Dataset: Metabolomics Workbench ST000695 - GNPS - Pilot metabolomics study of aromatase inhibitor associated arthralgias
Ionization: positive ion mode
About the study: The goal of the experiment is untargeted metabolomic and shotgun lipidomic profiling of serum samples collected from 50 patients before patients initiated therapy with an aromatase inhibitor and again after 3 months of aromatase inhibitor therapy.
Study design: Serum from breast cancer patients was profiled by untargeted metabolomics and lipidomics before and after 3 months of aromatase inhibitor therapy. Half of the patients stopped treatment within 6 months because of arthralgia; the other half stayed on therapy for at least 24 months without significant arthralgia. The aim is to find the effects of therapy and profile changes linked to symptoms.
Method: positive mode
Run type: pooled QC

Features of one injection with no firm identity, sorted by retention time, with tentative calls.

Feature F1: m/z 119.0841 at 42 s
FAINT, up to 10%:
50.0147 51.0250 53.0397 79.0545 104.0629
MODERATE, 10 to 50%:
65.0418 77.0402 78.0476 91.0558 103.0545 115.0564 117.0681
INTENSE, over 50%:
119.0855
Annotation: By mass alone: 103.0545 C8H7+, 79.0545 C6H7+, 53.0397 C4H5+.

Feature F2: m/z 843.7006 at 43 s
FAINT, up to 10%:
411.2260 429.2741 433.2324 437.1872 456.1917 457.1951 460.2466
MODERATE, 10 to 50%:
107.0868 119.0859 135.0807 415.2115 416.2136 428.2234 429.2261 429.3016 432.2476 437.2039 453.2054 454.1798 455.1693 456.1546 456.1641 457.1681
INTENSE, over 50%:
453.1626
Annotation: By mass alone: 119.0859 C9H11+, 107.0868 C8H11+.

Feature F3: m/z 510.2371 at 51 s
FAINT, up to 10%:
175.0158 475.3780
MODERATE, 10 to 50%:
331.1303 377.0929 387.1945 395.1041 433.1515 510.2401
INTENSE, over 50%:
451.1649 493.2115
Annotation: Losses from the precursor: NH3 to 493.2115, C3H9N to 451.1649.

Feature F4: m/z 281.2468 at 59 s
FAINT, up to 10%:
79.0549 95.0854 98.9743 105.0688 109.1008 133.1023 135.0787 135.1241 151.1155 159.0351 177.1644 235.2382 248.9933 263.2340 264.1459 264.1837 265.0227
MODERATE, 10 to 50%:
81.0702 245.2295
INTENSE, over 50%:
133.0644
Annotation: The ion is C18H33O2+.

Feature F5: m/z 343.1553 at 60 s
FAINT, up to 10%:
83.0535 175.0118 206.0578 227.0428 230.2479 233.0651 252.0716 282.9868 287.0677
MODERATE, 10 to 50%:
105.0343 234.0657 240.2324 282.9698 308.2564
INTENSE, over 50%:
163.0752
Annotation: [M+H]+ of C20H22O5; probably Di(propylene glycol) dibenzoate, CC(COCC(C)OC(=O)c1ccccc1)OC(=O)c1ccccc1 or a near isomer. Likely class: Benzene and substituted derivatives.
Peak assignments: m/z 105.0343 C7H5O+; m/z 163.0752 C10H11O2+
Ranked candidates for C20H22O5 [M+H]+: Di(propylene glycol) dibenzoate, CC(COCC(C)OC(=O)c1ccccc1)OC(=O)c1ccccc1, p=50%; 2-(2-benzoyloxypropoxy)propyl benzoate, CC(COC(=O)c1ccccc1)OCC(C)OC(=O)c1ccccc1, p=6%; 3-(3-benzoyloxypropoxy)propyl benzoate, O=C(OCCCOCCCOC(=O)c1ccccc1)c1ccccc1, p=5%; not listed, p=39%

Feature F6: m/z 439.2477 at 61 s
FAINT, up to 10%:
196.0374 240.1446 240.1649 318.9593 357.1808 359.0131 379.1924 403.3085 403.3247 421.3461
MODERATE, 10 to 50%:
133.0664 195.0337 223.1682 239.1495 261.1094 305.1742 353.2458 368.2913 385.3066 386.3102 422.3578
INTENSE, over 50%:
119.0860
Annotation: Tentative composition C27H35O5+.

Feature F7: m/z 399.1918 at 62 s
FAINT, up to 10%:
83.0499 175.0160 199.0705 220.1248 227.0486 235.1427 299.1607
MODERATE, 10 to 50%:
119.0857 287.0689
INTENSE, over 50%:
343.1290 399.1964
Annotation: Losses from the precursor: C4H8 to 343.1290. By mass alone: 119.0857 C9H11+.

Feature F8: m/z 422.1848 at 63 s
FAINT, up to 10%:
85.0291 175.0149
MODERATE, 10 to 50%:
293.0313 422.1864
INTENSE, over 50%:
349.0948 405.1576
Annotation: Losses from the precursor: NH3 to 405.1576. By mass alone: 85.0291 C4H5O2+.

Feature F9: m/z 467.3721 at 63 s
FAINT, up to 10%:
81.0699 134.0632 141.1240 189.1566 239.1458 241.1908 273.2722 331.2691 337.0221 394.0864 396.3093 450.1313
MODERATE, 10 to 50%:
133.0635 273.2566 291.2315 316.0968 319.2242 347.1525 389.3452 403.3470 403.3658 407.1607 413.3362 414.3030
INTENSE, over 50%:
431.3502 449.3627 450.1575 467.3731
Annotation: Tentative composition C28H51O5+.

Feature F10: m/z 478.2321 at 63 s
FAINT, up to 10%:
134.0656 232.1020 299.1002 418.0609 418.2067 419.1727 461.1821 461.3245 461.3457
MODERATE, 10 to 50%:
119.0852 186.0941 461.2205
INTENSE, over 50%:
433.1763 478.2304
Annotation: Losses from the precursor: C2H7N to 433.1763. By mass alone: 119.0852 C9H11+.

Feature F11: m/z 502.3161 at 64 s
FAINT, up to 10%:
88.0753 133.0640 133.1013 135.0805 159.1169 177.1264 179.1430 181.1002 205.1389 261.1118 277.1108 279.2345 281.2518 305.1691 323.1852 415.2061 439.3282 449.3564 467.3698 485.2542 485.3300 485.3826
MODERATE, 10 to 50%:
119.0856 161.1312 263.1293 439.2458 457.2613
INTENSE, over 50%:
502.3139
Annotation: Losses from the precursor: C2H7N to 457.2613. By mass alone: 159.1169 C12H15+, 133.1013 C10H13+, 119.0856 C9H11+, 88.0753 C4H10NO+.

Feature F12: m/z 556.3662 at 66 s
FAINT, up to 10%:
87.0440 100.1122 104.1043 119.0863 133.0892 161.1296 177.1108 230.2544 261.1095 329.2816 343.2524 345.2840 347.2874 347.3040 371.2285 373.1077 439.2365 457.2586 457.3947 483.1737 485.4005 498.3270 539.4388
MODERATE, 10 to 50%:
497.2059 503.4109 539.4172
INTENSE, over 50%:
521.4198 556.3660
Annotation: By mass alone: 119.0863 C9H11+, 100.1122 C6H14N+.

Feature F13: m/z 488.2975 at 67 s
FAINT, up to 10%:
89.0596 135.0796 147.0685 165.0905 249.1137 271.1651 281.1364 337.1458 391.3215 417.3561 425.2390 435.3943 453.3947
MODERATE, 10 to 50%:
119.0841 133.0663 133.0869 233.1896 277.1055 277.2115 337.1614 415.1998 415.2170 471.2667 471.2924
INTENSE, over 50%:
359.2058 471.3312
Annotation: Tentative composition C26H43NNaO6+. This scan alone may not settle the call.

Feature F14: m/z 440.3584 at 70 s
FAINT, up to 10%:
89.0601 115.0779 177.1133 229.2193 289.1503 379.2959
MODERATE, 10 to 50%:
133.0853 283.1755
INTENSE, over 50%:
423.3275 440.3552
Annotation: Tentative composition C22H50NO7+. This scan alone may not settle the call.

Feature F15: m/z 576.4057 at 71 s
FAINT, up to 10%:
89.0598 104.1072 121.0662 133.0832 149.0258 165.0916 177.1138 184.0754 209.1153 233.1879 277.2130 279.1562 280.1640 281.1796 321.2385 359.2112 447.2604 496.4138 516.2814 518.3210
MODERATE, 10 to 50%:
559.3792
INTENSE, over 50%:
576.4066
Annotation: Losses from the precursor: NH3 to 559.3792. By mass alone: 104.1072 C5H14NO+, 89.0598 C4H9O2+.

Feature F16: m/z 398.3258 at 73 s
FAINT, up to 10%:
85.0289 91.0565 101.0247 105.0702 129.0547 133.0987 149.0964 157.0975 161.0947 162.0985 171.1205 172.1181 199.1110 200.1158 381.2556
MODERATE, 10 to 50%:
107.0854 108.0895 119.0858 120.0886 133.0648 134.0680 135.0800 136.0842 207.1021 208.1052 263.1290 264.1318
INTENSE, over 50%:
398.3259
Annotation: Tentative composition C23H44NO4+.

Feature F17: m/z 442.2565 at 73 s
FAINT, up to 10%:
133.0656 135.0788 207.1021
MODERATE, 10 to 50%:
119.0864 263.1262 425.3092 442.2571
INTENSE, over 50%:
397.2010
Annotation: Losses from the precursor: C2H7N to 397.2010. By mass alone: 119.0864 C9H11+.

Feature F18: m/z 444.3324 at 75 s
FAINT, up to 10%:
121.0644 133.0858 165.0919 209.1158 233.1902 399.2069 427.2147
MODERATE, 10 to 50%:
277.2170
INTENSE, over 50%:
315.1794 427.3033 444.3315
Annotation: Likely CC(C)(C)CC(C)(C)c1ccc(OCCOCCOCCOCCOCCO)cc1 (C24H42O6, [M+NH4]+).
Peak assignments: m/z 121.0644 C8H9O+; m/z 165.0919 C10H13O2+; m/z 233.1902 C16H25O+ from *CCOc1ccc(C(C)(C)CC(C)(C)C)cc1; m/z 315.1794 C16H27O6+ from *c1ccc(OCCOCCOCCOCCOCCO)cc1; m/z 427.3033 C24H43O6+ (loss of NH3); m/z 444.3315 C24H46NO6+ precursor
Ranked candidates for C24H42O6 [M+NH4]+: CC(C)(C)CC(C)(C)c1ccc(OCCOCCOCCOCCOCCO)cc1, p=77%; not listed, p=23%

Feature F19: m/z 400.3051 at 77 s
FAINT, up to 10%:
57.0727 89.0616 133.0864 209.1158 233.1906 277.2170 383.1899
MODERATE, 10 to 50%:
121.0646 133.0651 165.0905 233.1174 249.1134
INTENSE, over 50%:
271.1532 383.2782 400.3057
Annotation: Tentatively Triton X-45(n=4), CC(C)(C)CC(C)(C)c1ccc(OCCOCCOCCOCCO)cc1 (C22H38O5, [M+NH4]+).
Peak assignments: m/z 121.0646 C8H9O+; m/z 133.0651 C9H9O+; m/z 165.0905 C10H13O2+; m/z 271.1532 C14H23O5+; m/z 383.2782 C22H39O5+ (loss of NH3); m/z 400.3057 C22H42NO5+ precursor
Ranked candidates for C22H38O5 [M+NH4]+: Triton X-45(n=4), CC(C)(C)CC(C)(C)c1ccc(OCCOCCOCCOCCO)cc1, p=56%; CCCCCC(C)(C)c1ccc(OCCOCCOCCOCCO)cc1, p=3%; not listed, p=41%
